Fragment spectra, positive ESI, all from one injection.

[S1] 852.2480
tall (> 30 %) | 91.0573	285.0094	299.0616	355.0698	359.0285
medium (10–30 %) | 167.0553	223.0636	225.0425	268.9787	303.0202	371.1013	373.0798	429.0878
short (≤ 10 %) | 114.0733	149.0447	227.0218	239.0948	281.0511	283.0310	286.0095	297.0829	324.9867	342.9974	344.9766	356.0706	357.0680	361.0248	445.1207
Reads as siloxane background ion. tR 12.1 min.

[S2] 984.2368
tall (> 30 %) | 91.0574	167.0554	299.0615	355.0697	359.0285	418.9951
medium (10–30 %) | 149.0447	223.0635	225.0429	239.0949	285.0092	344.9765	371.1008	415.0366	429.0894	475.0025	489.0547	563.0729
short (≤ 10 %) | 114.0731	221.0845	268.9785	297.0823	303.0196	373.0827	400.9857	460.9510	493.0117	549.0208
Reads as siloxane background ion. tR 11.6 min.

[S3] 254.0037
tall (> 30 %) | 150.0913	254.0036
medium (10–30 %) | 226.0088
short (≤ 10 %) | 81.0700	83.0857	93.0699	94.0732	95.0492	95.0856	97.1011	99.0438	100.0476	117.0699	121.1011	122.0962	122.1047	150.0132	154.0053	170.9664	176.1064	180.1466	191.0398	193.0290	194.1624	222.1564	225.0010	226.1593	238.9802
Neutral losses: CO to 226.0088. tR 10.2 min.

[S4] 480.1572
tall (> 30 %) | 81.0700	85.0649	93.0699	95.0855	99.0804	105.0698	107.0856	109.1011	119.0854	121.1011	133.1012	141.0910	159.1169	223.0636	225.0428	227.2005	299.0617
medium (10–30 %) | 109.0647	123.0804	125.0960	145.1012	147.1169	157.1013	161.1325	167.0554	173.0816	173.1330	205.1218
Best ion formula, uncertain: C23H25F3N3O3S+. Another ion of the same compound would help confirm this. tR 10.9 min.
Assigned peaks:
299.0617 C16H9F2N2O2+
205.1218 C13H17O2+
161.1325 C12H17+
145.1012 C11H13+
141.0910 C8H13O2+
125.0960 C8H13O+
123.0804 C8H11O+
119.0854 C9H11+
109.1011 C8H13+
109.0647 C7H9O+
107.0856 C8H11+
105.0698 C8H9+
99.0804 C6H11O+
95.0855 C7H11+
93.0699 C7H9+
85.0649 C5H9O+
81.0700 C6H9+

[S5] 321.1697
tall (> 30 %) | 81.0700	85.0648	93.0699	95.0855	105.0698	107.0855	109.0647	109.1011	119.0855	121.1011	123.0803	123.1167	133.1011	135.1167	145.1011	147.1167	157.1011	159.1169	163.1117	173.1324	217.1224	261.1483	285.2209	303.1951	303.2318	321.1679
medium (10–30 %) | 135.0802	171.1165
Best ion formula, uncertain: C18H25O5+. tR 9.3 min.
Assigned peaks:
321.1679 C18H25O5+ precursor
261.1483 C16H21O3+ (loss of C2H4O2)
217.1224 C14H17O2+
173.1324 C13H17+
171.1165 C13H15+
163.1117 C11H15O+
159.1169 C12H15+
157.1011 C12H13+
147.1167 C11H15+
145.1011 C11H13+
135.1167 C10H15+
135.0802 C9H11O+
123.1167 C9H15+
123.0803 C8H11O+
119.0855 C9H11+
109.1011 C8H13+
109.0647 C7H9O+
107.0855 C8H11+
105.0698 C8H9+
95.0855 C7H11+
93.0699 C7H9+
85.0648 C5H9O+
81.0700 C6H9+

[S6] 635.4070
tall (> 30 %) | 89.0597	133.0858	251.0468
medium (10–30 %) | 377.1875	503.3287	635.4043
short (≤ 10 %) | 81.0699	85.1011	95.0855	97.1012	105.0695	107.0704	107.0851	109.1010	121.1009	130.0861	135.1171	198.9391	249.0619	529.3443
Fragments with one fitting formula: 89.0597 C4H9O2+, 85.1011 C6H13+. tR 12.1 min.

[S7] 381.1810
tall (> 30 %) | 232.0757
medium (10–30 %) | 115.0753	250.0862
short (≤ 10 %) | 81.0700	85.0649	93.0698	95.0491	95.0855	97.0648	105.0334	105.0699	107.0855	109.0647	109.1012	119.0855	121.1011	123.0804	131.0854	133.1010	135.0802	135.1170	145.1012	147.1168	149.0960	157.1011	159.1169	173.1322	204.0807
Tentatively CCC(COC(=O)C(C#N)=C(c1ccccc1)c1ccccc1)CC(=O)O or a related isomer (C22H21NO4, [M+NH4]+). Likely class: Benzene and substituted derivatives. tR 9.8 min.
Candidates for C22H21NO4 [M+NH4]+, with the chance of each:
CCC(COC(=O)C(C#N)=C(c1ccccc1)c1ccccc1)CC(=O)O (0.13)
4-acetyloxybutyl 2-cyano-3,3-diphenylprop-2-enoate, CC(=O)OCCCCOC(=O)C(C#N)=C(c1ccccc1)c1ccccc1 (0.06)
something else (0.81)
Assigned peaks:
250.0862 C16H12NO2+
232.0757 C16H10NO+
204.0807 C15H10N+
115.0753 C6H11O2+
109.1012 C8H13+
107.0855 C8H11+
105.0334 C7H5O+
95.0855 C7H11+
81.0700 C6H9+

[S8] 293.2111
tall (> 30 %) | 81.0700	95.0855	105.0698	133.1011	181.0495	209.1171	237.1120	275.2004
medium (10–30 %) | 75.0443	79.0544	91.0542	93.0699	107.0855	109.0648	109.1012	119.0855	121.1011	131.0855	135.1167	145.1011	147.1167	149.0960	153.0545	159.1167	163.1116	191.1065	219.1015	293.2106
Ion formula C18H29O3+; adduct and structure open. tR 10.2 min.
Assigned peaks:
293.2106 C18H29O3+ precursor
275.2004 C18H27O2+ (loss of H2O)
209.1171 C12H17O3+ (loss of C6H12)
191.1065 C12H15O2+
163.1116 C11H15O+
159.1167 C12H15+
153.0545 C8H9O3+
149.0960 C10H13O+
147.1167 C11H15+
145.1011 C11H13+
135.1167 C10H15+
131.0855 C10H11+
119.0855 C9H11+
109.1012 C8H13+
109.0648 C7H9O+
107.0855 C8H11+
105.0698 C8H9+
95.0855 C7H11+
93.0699 C7H9+
91.0542 C7H7+
81.0700 C6H9+
79.0544 C6H7+
75.0443 C3H7O2+

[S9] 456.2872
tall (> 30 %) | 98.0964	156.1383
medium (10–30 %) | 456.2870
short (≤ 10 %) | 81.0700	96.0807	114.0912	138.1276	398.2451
Fragments with one fitting formula: 156.1383 C9H18NO+, 98.0964 C6H12N+. Candidate ion formulas, none certain: C24H43NO5P+ (score 0.47, explains 100%). tR 11.1 min.

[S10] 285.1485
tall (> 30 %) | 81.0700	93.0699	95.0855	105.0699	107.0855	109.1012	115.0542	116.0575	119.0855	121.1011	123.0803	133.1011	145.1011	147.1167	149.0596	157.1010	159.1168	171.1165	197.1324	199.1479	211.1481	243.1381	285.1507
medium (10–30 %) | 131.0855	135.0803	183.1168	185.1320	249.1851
Neutral losses: C2H2O to 243.1381, C2H2O3 to 211.1481, C3H2O3 to 199.1479. Fragments with one fitting formula: 171.1165 C13H15+, 159.1168 C12H15+, 157.1010 C12H13+, 147.1167 C11H15+, 145.1011 C11H13+, 135.0803 C9H11O+, 131.0855 C10H11+, 123.0803 C8H11O+, 119.0855 C9H11+, 115.0542 C9H7+, 109.1012 C8H13+, 107.0855 C8H11+, 105.0699 C8H9+, 95.0855 C7H11+, 93.0699 C7H9+, 81.0700 C6H9+. tR 9.7 min.

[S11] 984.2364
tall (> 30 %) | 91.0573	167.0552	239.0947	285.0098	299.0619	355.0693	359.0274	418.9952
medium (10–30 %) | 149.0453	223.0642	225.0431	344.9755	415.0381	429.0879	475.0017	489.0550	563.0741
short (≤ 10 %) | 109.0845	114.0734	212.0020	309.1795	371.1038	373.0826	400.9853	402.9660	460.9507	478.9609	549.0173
Reads as siloxane background ion. tR 12.0 min.

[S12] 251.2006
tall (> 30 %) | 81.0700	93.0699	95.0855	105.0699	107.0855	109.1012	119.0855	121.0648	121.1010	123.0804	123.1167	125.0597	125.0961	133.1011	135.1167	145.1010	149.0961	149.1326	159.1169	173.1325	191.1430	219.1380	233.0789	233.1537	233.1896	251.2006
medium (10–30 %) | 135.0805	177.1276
Ion formula C16H27O2+; adduct and structure open. tR 10.2 min.
Assigned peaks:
251.2006 C16H27O2+ precursor
233.1896 C16H25O+ (loss of H2O)
191.1430 C13H19O+ (loss of C3H8O)
177.1276 C12H17O+ (loss of C4H10O)
173.1325 C13H17+ (loss of C3H10O2)
149.1326 C11H17+
149.0961 C10H13O+
135.1167 C10H15+
135.0805 C9H11O+
125.0961 C8H13O+
125.0597 C7H9O2+
123.1167 C9H15+
123.0804 C8H11O+
121.0648 C8H9O+
119.0855 C9H11+
109.1012 C8H13+
107.0855 C8H11+
105.0699 C8H9+
95.0855 C7H11+
93.0699 C7H9+
81.0700 C6H9+

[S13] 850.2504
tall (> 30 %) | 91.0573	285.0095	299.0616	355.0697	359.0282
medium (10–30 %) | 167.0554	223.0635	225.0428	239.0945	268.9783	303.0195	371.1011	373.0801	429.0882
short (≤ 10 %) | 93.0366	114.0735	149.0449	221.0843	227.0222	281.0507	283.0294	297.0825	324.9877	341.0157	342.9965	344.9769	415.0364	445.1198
Reads as siloxane background ion. tR 12.0 min.

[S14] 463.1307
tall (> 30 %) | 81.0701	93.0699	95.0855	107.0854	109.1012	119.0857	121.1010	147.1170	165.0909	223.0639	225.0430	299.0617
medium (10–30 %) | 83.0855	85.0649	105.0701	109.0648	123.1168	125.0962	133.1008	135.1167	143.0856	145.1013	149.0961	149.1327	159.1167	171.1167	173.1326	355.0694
Ion formula C23H22F3N2O3S+; adduct and structure open. A better scan would help confirm this. tR 10.9 min.
Assigned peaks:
355.0694 C19H10F3N2O2+
299.0617 C16H9F2N2O2+
171.1167 C13H15+
165.0909 C10H13O2+
159.1167 C12H15+
149.0961 C10H13O+
143.0856 C11H11+
135.1167 C10H15+
125.0962 C8H13O+
123.1168 C9H15+
109.1012 C8H13+
109.0648 C7H9O+
107.0854 C8H11+
95.0855 C7H11+
93.0699 C7H9+
85.0649 C5H9O+
83.0855 C6H11+
81.0701 C6H9+

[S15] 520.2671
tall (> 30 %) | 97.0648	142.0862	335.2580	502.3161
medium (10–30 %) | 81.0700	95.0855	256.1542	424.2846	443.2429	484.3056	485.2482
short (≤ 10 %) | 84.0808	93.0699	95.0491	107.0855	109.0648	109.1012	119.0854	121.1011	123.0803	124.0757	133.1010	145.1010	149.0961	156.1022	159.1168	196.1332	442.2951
Fragments with one fitting formula: 159.1168 C12H15+, 156.1022 C8H14NO2+, 149.0961 C10H13O+, 145.1010 C11H13+, 142.0862 C7H12NO2+, 124.0757 C7H10NO+, 123.0803 C8H11O+, 119.0854 C9H11+, 109.1012 C8H13+, 109.0648 C7H9O+, 107.0855 C8H11+, 97.0648 C6H9O+, 95.0855 C7H11+, 95.0491 C6H7O+, 93.0699 C7H9+, 84.0808 C5H10N+, 81.0700 C6H9+. tR 9.6 min.

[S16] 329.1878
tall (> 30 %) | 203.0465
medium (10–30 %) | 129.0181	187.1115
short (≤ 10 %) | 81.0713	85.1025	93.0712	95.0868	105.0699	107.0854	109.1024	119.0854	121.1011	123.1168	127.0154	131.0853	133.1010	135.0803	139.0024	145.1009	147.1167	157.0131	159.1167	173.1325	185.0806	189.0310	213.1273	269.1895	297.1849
Best ion formula, uncertain: C17H30O4P+. tR 10.8 min.
Candidates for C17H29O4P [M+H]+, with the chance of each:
CCCCCCCCCc1ccc(OP(=O)(OC)OC)cc1 (in silico) (0.15)
something else (0.85)
Assigned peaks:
203.0465 C8H12O4P+

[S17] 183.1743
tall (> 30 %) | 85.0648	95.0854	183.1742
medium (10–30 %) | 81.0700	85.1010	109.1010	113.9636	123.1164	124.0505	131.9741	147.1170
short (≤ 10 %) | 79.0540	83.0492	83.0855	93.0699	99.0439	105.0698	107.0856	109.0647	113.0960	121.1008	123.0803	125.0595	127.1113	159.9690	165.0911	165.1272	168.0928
C12H23O+; most likely C12H22O as [M+H]+. No structure assigned. A better scan would help confirm this. tR 10.8 min.
Assigned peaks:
183.1742 C12H23O+ precursor
127.1113 C8H15O+ (loss of C4H8)
123.1164 C9H15+ (loss of C3H8O)
113.0960 C7H13O+ (loss of C5H10)
109.1010 C8H13+ (loss of C4H10O)
95.0854 C7H11+ (loss of C5H12O)
93.0699 C7H9+ (loss of C5H14O)
85.1010 C6H13+ (loss of C6H10O)
85.0648 C5H9O+ (loss of C7H14)
83.0855 C6H11+
83.0492 C5H7O+
81.0700 C6H9+
79.0540 C6H7+

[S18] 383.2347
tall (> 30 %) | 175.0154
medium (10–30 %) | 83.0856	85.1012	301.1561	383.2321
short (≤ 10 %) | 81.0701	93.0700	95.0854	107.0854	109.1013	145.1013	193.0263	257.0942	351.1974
Fragments with one fitting formula: 85.1012 C6H13+, 83.0856 C6H11+. Candidate ion formulas, none certain: C21H36O4P+ (score 0.43, explains 92%); C26H32NaO+ (score 0.08, explains 92%). tR 11.1 min.

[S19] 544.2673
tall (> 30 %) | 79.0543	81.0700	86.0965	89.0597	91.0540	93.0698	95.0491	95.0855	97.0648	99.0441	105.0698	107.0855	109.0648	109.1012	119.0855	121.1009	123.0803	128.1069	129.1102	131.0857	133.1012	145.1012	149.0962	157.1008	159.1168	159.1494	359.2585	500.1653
Candidate ion formulas, none certain: C26H43NO9P+ (score 0.58, explains 90%). Under C26H43NO9P+: main product ions: 359.2585 C23H35O3+, 159.1168 C12H15+, 157.1008 C12H13+, 149.0962 C10H13O+, 145.1012 C11H13+, 131.0857 C10H11+, 128.1069 C7H14NO+, 123.0803 C8H11O+, 119.0855 C9H11+, 109.1012 C8H13+, 109.0648 C7H9O+, 107.0855 C8H11+, 105.0698 C8H9+, 99.0441 C5H7O2+, 97.0648 C6H9O+, 95.0855 C7H11+, 95.0491 C6H7O+, 93.0698 C7H9+, 91.0540 C7H7+, 89.0597 C4H9O2+, 86.0965 C5H12N+, 81.0700 C6H9+, 79.0543 C6H7+. tR 9.6 min.

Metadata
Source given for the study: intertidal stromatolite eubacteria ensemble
Acquired on: Q Exactive
Material: pool water (dissolved organic matter)
Setting: stromatolite barrage pool
Site: S8
Method: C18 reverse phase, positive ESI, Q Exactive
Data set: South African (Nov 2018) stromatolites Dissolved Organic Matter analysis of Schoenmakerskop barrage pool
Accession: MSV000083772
